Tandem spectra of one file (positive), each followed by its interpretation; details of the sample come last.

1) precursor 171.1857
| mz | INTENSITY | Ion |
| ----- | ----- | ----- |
| 72.0447 | 169 |  |
| 72.0811 | 134 | C4H10N+ (loss of C6H13N) |
| 86.0965 | 87 | C5H12N+ (loss of C5H11N) |
| 88.0758 | 137 |  |
| 88.9527 | 188 |  |
| 89.0710 | 273 |  |
| 100.1121 | 999 | C6H14N+ (loss of C4H9N) |
| 102.0914 | 117 |  |
| 111.0806 | 95 |  |
| 113.1075 | 224 | C6H13N2+ (loss of C4H10) |
| 122.0194 | 102 |  |
| 128.1436 | 87 | C8H18N+ (loss of C2H5N) |
| 130.9667 | 113 |  |
| 132.0039 | 85 |  |
| 142.1467 | 973 |  |
| 148.9773 | 114 |  |
| 150.0142 | 271 |  |
| 171.1857 | 224 | C10H23N2+ (precursor) |
Which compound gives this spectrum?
Ion C10H23N2+, likely [M+H]+ of C10H22N2; structure open. tR 268 s.

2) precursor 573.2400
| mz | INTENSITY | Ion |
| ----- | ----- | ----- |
| 59.0496 | 104 | C3H7O+ |
| 91.0543 | 178 | C7H7+ |
| 107.0493 | 54 | C7H7O+ |
| 109.0449 | 227 | C7H6F+ |
| 131.0707 | 120 | C6H11O3+ |
| 164.9207 | 126 |  |
| 250.1025 | 95 | C17H13FN+ |
| 280.1497 | 106 | C19H19FN+ |
| 290.1342 | 75 | C20H17FN+ |
| 292.0773 | 121 | C18H11FNO2+ |
| 294.1291 | 244 |  |
| 296.1449 | 103 | C19H19FNO+ |
| 306.1293 | 112 | C20H17FNO+ |
| 308.1446 | 999 |  |
| 309.1479 | 127 |  |
| 436.1920 | 80 |  |
| 438.2072 | 372 |  |
| 439.2111 | 104 |  |
Identity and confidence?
Ion C33H34FN2O6+, likely [M+H]+ of C33H33FN2O6; structure open. tR 261 s.

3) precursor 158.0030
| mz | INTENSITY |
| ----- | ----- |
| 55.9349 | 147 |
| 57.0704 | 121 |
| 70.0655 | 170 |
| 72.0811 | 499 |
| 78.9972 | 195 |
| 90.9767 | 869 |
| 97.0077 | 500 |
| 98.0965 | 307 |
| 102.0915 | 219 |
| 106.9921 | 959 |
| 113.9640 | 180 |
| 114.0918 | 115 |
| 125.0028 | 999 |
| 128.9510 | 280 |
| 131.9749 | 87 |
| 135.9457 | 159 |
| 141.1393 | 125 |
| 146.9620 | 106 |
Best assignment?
No formula scored well. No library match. tR 278 s.

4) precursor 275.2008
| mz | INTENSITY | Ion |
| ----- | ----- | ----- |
| 90.9767 | 599 |  |
| 91.8888 | 518 |  |
| 93.0699 | 568 | C7H9+ |
| 95.0857 | 460 | C7H11+ |
| 107.0857 | 331 | C8H11+ |
| 109.1013 | 460 | C8H13+ |
| 121.1015 | 625 | C9H13+ |
| 131.0857 | 381 | C10H11+ |
| 133.1016 | 474 | C10H13+ |
| 135.0807 | 468 | C9H11O+ |
| 137.0963 | 398 | C9H13O+ |
| 143.0859 | 340 | C11H11+ |
| 145.1014 | 488 | C11H13+ |
| 159.1168 | 484 | C12H15+ |
| 173.1325 | 999 | C13H17+ |
| 199.1487 | 467 | C15H19+ (loss of C3H8O2) |
| 257.1898 | 446 | C18H25O+ (loss of H2O) |
| 275.2008 | 511 | C18H27O2+ (precursor) |
What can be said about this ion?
Ion C18H27O2+, likely [M+H]+ of C18H26O2; structure open. tR 273 s.
Ranked candidates for C18H26O2 [M+H]+: CC(=O)CCC=C(C)C=CC1C(C)=CC(=O)CC1(C)C (0.16) | CC(=O)C=CC=C(C)C=CC1=C(C)C(O)CCC1(C)C (0.05) | other (0.79)

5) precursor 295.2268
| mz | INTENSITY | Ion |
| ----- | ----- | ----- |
| 67.0545 | 288 | C5H7+ |
| 69.0702 | 419 | C5H9+ |
| 79.0544 | 233 | C6H7+ |
| 81.0700 | 533 | C6H9+ |
| 90.9767 | 999 |  |
| 93.0700 | 296 | C7H9+ |
| 95.0855 | 302 | C7H11+ |
| 99.0805 | 184 | C6H11O+ |
| 107.0857 | 287 | C8H11+ |
| 109.1014 | 191 | C8H13+ |
| 121.1013 | 370 | C9H13+ |
| 133.1016 | 177 | C10H13+ |
| 135.1172 | 370 | C10H15+ |
| 137.0601 | 355 | C8H9O2+ |
| 158.9640 | 446 |  |
| 171.1382 | 178 | C10H19O2+ |
| 277.2162 | 687 | C18H29O2+ (loss of H2O) |
| 295.2263 | 558 | C18H31O3+ (precursor) |
Annotation?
Ion C18H31O3+, likely [M+H]+ of C18H30O3; structure open. tR 266 s.

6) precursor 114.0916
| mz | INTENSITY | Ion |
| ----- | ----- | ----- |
| 55.0547 | 55 | C4H7+ (loss of C2H5NO) |
| 58.0656 | 58 | C3H8N+ (loss of C3H4O) |
| 68.0498 | 26 | C4H6N+ (loss of C2H6O) |
| 69.0702 | 62 | C5H9+ (loss of CH3NO) |
| 70.0654 | 161 | C4H8N+ (loss of C2H4O) |
| 71.0294 | 418 |  |
| 72.0281 | 55 |  |
| 72.0811 | 412 | C4H10N+ (loss of C2H2O) |
| 72.9374 | 65 |  |
| 79.0544 | 57 | C6H7+ (loss of H2O + NH3) |
| 80.0345 | 49 |  |
| 85.0761 | 28 |  |
| 86.0840 | 30 |  |
| 90.9478 | 32 |  |
| 96.0808 | 172 | C6H10N+ (loss of H2O) |
| 97.0648 | 40 | C6H9O+ (loss of NH3) |
| 98.0965 | 69 |  |
| 114.0916 | 999 | C6H12NO+ (precursor) |
Which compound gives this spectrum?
Ion C6H12NO+, likely [M+H]+ of C6H11NO; structure open. tR 275 s.
Ranked candidates for C6H11NO [M+H]+: 3-iminohexan-2-one, CCCC(=N)C(C)=O (0.08) | 2-Acetylpyrrolidine, CC(=O)C1CCCN1 (0.05) | 5-iminohexan-2-one, CC(=N)CCC(C)=O (0.03) | other (0.84)

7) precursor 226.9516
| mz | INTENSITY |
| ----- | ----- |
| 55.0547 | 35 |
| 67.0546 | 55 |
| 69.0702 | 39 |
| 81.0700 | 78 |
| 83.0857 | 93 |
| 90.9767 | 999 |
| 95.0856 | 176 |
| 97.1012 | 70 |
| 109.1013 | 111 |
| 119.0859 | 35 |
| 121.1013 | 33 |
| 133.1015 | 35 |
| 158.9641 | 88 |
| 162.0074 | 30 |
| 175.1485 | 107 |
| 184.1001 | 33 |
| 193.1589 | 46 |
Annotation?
Reads as salt cluster ion (C3HO4F3Na3+). tR 282 s.

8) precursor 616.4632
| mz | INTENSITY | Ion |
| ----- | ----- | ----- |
| 57.0340 | 77 | C3H5O+ |
| 59.0496 | 999 | C3H7O+ |
| 60.0530 | 34 |  |
| 89.0596 | 35 |  |
| 91.8884 | 49 |  |
| 115.0756 | 59 | C6H11O2+ |
| 117.0912 | 369 | C6H13O2+ |
| 175.1332 | 119 | C9H19O3+ |
| 233.1748 | 56 | C12H25O4+ |
Which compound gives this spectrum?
Likely PPG (10), CC(O)COC(C)COC(C)COC(C)COC(C)COC(C)COC(C)COC(C)COC(C)COC(C)CO (C30H62O11, [M+NH4]+). Class: Organooxygen compounds. tR 268 s.
Ranked candidates for C30H62O11 [M+NH4]+: PPG (10), CC(O)COC(C)COC(C)COC(C)COC(C)COC(C)COC(C)COC(C)COC(C)COC(C)CO (0.81) | CC(O)COC(C)COC(C)COC(C)COC(C)COCC(C)OCC(C)OCC(C)OCC(C)OCC(C)O (0.06) | other (0.13)

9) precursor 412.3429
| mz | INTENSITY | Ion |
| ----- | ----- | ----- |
| 59.0496 | 119 | C3H7O+ |
| 69.0702 | 96 | C5H9+ |
| 85.0649 | 373 | C5H9O+ |
| 91.8894 | 131 |  |
| 95.0855 | 131 | C7H11+ |
| 124.1626 | 63 |  |
| 135.1173 | 72 | C10H15+ |
| 147.1172 | 75 | C11H15+ |
| 159.1167 | 81 | C12H15+ |
| 213.1641 | 231 | C16H21+ |
| 227.1794 | 92 |  |
| 231.1743 | 83 |  |
| 245.1906 | 61 |  |
| 253.1948 | 76 |  |
| 341.2841 | 999 | C24H37O+ (loss of H9NO3) |
| 342.2877 | 346 |  |
| 359.2946 | 447 | C24H39O2+ (loss of 2 H2O + NH3) |
| 360.2989 | 66 |  |
What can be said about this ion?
[M+NH4]+ of C24H42O4; probably 5beta-Cholane-3alpha,7alpha,12alpha,24-tetrol, CC(CCCO)C1CCC2C3C(O)CC4CC(O)CCC4(C)C3CC(O)C12C or a near isomer. Class: Steroids and steroid derivatives. tR 263 s.
Ranked candidates for C24H42O4 [M+NH4]+: 5beta-Cholane-3alpha,7alpha,12alpha,24-tetrol, CC(CCCO)C1CCC2C3C(O)CC4CC(O)CCC4(C)C3CC(O)C12C (0.42) | CCCC(C)C1CCC2C3C(O)CC4CC(O)C(O)CC4(C)C3CC(O)C12C (0.04) | CCCC(C)C1CCC2C3C(O)CC4CC(O)CC(O)C4(C)C3CC(O)C12C (0.04) | other (0.50)

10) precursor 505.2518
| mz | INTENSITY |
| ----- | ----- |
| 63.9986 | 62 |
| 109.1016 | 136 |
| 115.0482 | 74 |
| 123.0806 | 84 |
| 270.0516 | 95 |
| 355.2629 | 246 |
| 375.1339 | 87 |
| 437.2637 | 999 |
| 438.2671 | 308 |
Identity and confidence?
Low-mass fragments fit 123.0806 C8H11O+, 109.1016 C8H13+. No formula scored well. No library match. tR 278 s.

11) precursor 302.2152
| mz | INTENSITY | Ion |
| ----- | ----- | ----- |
| 67.0547 | 34 |  |
| 69.0703 | 31 |  |
| 81.0701 | 101 | C6H9+ |
| 83.0858 | 33 |  |
| 95.0856 | 91 | C7H11+ |
| 97.1014 | 38 |  |
| 107.0859 | 34 |  |
| 109.1013 | 75 | C8H13+ |
| 113.0598 | 999 | C6H9O2+ |
| 119.0860 | 35 |  |
| 121.1016 | 37 |  |
| 123.1170 | 32 |  |
| 133.1016 | 38 |  |
| 165.1639 | 158 | C12H21+ |
| 189.1643 | 119 | C14H21+ |
| 207.1746 | 72 | C14H23O+ (loss of C2H9NOS) |
| 285.1882 | 39 |  |
Annotation?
Best ion formula, uncertain: C16H32NO2S+. This spectrum alone may not be enough to confirm it. tR 261 s.

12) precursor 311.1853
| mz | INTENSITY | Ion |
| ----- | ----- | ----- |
| 57.0704 | 180 | C4H9+ |
| 69.0702 | 49 | C5H9+ |
| 81.0700 | 45 | C6H9+ |
| 90.9767 | 80 |  |
| 95.0856 | 82 | C7H11+ |
| 97.0647 | 55 | C6H9O+ |
| 106.9505 | 69 |  |
| 111.0443 | 56 | C6H7O2+ |
| 149.1328 | 57 | C11H17+ |
| 153.0549 | 81 | C8H9O3+ |
| 181.0498 | 58 | C9H9O4+ |
| 209.1175 | 999 | C12H17O3+ |
| 210.1211 | 124 |  |
| 237.1120 | 733 | C13H17O4+ (loss of C4H10O) |
| 238.1155 | 103 |  |
| 255.1226 | 126 | C13H19O5+ (loss of C4H8) |
| 277.2175 | 63 |  |
| 311.1850 | 47 | C17H27O5+ (precursor) |
Annotation?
Ion C17H27O5+, likely [M+H]+ of C17H26O5; structure open. tR 272 s.

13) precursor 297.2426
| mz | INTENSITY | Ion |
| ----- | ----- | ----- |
| 67.0546 | 495 | C5H7+ |
| 69.0702 | 264 | C5H9+ |
| 81.0700 | 999 | C6H9+ |
| 83.0857 | 263 | C6H11+ |
| 93.0700 | 213 | C7H9+ |
| 95.0855 | 906 | C7H11+ |
| 97.1012 | 192 | C7H13+ |
| 107.0857 | 171 | C8H11+ |
| 109.1013 | 727 | C8H13+ |
| 121.1013 | 310 | C9H13+ |
| 123.1170 | 318 | C9H15+ |
| 133.0651 | 432 | C9H9O+ |
| 135.1171 | 191 | C10H15+ |
| 161.1328 | 221 | C12H17+ |
| 261.2214 | 214 | C18H29O+ (loss of 2 H2O) |
| 279.2317 | 638 | C18H31O2+ (loss of H2O) |
| 280.2353 | 232 |  |
| 297.2426 | 174 | C18H33O3+ (precursor) |
Identity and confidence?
A weak lead: FA 18:1;O2, C18H34O4, [M+H-H2O]+. tR 276 s.

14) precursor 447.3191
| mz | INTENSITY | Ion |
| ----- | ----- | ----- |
| 81.0702 | 85 | C6H9+ |
| 90.9768 | 81 |  |
| 93.0700 | 76 | C7H9+ |
| 95.0856 | 56 | C7H11+ |
| 97.0650 | 61 | C6H9O+ |
| 109.1015 | 55 | C8H13+ |
| 123.0807 | 74 | C8H11O+ |
| 133.0652 | 533 | C9H9O+ |
| 134.0690 | 62 |  |
| 149.0967 | 67 | C10H13O+ |
| 153.1006 | 65 | C6H14N2NaO+ |
| 155.0108 | 208 |  |
| 183.0425 | 134 |  |
| 260.1985 | 57 | C15H27NNaO+ |
| 266.8417 | 53 |  |
| 377.1896 | 61 |  |
| 430.3305 | 77 |  |
| 447.3190 | 999 | C24H44N2NaO4+ (precursor) |
Which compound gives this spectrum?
Best ion formula, uncertain: C24H44N2NaO4+. This ion alone may not settle the call. tR 269 s.

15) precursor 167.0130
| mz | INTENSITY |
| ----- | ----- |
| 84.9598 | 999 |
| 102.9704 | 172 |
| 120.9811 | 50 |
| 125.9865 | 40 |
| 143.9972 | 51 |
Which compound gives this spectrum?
Reads as inorganic or metal-containing ion. tR 262 s.

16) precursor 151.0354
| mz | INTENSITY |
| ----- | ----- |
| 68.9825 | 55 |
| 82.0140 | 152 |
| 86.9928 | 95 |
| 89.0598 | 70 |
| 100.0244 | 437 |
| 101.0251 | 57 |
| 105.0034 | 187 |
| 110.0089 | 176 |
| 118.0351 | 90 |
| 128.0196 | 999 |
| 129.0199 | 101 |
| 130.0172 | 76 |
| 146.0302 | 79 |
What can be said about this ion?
Reads as magnesium adduct ion (MgC5H7N2O2+). tR 266 s.

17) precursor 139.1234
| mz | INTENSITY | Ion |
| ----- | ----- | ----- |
| 56.9653 | 78 |  |
| 70.0655 | 59 | C4H8N+ (loss of C4H7N) |
| 70.9421 | 20 |  |
| 72.0811 | 26 | C4H10N+ (loss of C4H5N) |
| 72.9374 | 35 |  |
| 74.0967 | 287 | C4H12N+ (loss of C4H3N) |
| 96.0808 | 32 | C6H10N+ (loss of C2H5N) |
| 97.0648 | 20 |  |
| 97.0761 | 34 | C5H9N2+ (loss of C3H6) |
| 98.0965 | 118 | C6H12N+ (loss of C2H3N) |
| 111.0920 | 44 | C6H11N2+ (loss of C2H4) |
| 111.9686 | 38 |  |
| 113.9640 | 61 |  |
| 116.9721 | 58 |  |
| 121.0398 | 44 |  |
| 121.1013 | 18 |  |
| 124.1124 | 34 |  |
| 139.1234 | 999 | C8H15N2+ (precursor) |
Best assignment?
Best ion formula, uncertain: C8H15N2+. This spectrum alone may not be enough to confirm it. tR 275 s.

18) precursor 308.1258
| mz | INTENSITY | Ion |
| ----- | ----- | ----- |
| 64.0477 | 86 |  |
| 66.9516 | 97 |  |
| 81.0700 | 121 | C6H9+ |
| 86.9054 | 100 |  |
| 90.9768 | 113 |  |
| 91.8888 | 141 |  |
| 95.0857 | 103 | C7H11+ |
| 107.0858 | 192 | C8H11+ |
| 113.0598 | 108 | C6H9O2+ |
| 134.0339 | 109 |  |
| 140.0133 | 95 |  |
| 145.1015 | 622 | C11H13+ |
| 149.1328 | 274 | C11H17+ |
| 175.1484 | 125 |  |
| 201.1644 | 176 |  |
| 227.1798 | 154 |  |
| 308.1260 | 999 | C17H19NNaO3+ (precursor) |
Which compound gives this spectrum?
Likely Piperine, O=C(C=CC=Cc1ccc2c(c1)OCO2)N1CCCCC1 (C17H19NO3, [M+Na]+). Class: Benzodioxoles. This ion alone may not settle the call. tR 280 s.

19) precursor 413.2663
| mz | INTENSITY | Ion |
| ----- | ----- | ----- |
| 59.0496 | 11 | C3H7O+ |
| 69.0701 | 13 | C5H9+ |
| 80.9479 | 9 |  |
| 90.9766 | 15 |  |
| 107.0855 | 15 | C8H11+ |
| 119.0857 | 160 | C9H11+ |
| 133.1013 | 21 | C10H13+ |
| 135.0807 | 24 | C9H11O+ |
| 137.0601 | 10 | C8H9O2+ |
| 145.1016 | 14 | C11H13+ |
| 158.1242 | 9 |  |
| 175.1119 | 10 | C12H15O+ |
| 272.1944 | 11 |  |
| 278.1336 | 19 |  |
| 304.1128 | 45 |  |
| 305.1167 | 14 |  |
| 308.1732 | 9 |  |
| 413.2662 | 999 | C24H38NaO4+ (precursor) |
Identity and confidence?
Ion C24H38NaO4+, likely [M+Na]+ of C24H38O4; structure open. Class: Steroids and steroid derivatives. A better scan would help confirm this. tR 281 s.
Ranked candidates for C24H38O4 [M+Na]+: Apocholic acid, CC(CCC(=O)O)C1CCC2=C3CCC4CC(O)CCC4(C)C3CC(O)C21C (0.46) | 7alpha-hydroxy-3-oxo-5beta-cholan-24-oate, CC(CCC(=O)O)C1CCC2C3C(O)CC4CC(=O)CCC4(C)C3CCC12C (0.12) | CC(CCC(=O)O)C1CCC2C3CC(=O)C4CC(O)CCC4(C)C3CCC12C (0.11) | COC(=O)CC(C)C1CCC2C3C(O)CC4CC(=O)CCC4(C)C3CCC12C (0.03) | other (0.28)

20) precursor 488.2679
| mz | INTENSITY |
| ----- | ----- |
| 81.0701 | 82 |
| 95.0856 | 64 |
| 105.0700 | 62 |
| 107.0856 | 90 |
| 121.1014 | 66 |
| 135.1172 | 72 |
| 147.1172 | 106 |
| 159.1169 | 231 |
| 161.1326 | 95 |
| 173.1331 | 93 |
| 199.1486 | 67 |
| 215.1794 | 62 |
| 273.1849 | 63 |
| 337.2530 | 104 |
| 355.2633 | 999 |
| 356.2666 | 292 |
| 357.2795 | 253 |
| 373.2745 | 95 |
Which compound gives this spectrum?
Best ion formula, uncertain: C24H42NO7S+. A better scan would help confirm this. tR 265 s.

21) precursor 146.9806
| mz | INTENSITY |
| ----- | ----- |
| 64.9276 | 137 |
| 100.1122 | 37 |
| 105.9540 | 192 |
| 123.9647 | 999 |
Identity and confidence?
Reads as inorganic or metal-containing ion. tR 275 s.

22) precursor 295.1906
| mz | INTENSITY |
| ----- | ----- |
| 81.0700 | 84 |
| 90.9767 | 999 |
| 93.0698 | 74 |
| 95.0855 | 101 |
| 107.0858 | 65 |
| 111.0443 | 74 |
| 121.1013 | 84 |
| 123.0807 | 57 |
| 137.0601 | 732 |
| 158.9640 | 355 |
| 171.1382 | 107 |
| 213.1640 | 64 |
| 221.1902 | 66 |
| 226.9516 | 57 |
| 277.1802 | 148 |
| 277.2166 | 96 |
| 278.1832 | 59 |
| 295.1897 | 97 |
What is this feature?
Composition C17H27O4+; not identified further. Some main peaks are unassigned, so the spectrum may be mixed. tR 263 s.

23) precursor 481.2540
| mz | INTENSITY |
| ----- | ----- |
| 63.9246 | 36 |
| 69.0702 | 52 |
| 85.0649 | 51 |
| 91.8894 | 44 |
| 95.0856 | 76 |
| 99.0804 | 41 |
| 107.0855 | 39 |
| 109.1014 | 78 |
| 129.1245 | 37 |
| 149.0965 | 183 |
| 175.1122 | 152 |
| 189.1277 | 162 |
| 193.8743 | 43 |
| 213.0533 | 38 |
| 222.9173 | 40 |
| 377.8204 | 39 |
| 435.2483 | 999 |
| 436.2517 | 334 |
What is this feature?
Losses from the precursor: CH2O2 to 435.2483. Low-mass fragments fit 149.0965 C10H13O+, 109.1014 C8H13+, 95.0856 C7H11+, 85.0649 C5H9O+, 69.0702 C5H9+. No formula scored well. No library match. tR 280 s.

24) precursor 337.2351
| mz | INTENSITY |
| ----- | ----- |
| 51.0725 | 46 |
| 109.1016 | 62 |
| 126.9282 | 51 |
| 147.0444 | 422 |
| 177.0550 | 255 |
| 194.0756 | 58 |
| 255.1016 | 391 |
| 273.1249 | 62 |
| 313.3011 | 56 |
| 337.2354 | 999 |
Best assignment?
Best ion formula, uncertain: C18H34NaO4+. tR 277 s.

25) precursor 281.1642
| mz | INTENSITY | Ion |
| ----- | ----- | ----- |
| 57.0704 | 73 | C4H9+ |
| 69.0702 | 50 | C5H9+ |
| 82.9450 | 78 |  |
| 83.0856 | 60 | C6H11+ |
| 90.9767 | 96 |  |
| 146.0603 | 190 | C9H8NO+ |
| 147.0682 | 120 | C9H9NO+• |
| 188.1076 | 86 | C12H14NO+ (loss of C6H7N) |
| 189.1154 | 54 |  |
| 206.1203 | 46 |  |
| 216.9504 | 86 |  |
| 224.0947 | 130 | C14H12N2O+• |
| 225.1024 | 854 | C14H13N2O+ (loss of C4H8) |
| 226.1059 | 150 |  |
| 238.1101 | 249 | C15H14N2O+• |
| 239.1182 | 452 | C15H15N2O+ (loss of C3H6) |
| 240.1212 | 92 |  |
| 281.1645 | 999 | C18H21N2O+ (precursor) |
What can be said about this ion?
Best ion formula, uncertain: C18H21N2O+. tR 267 s.
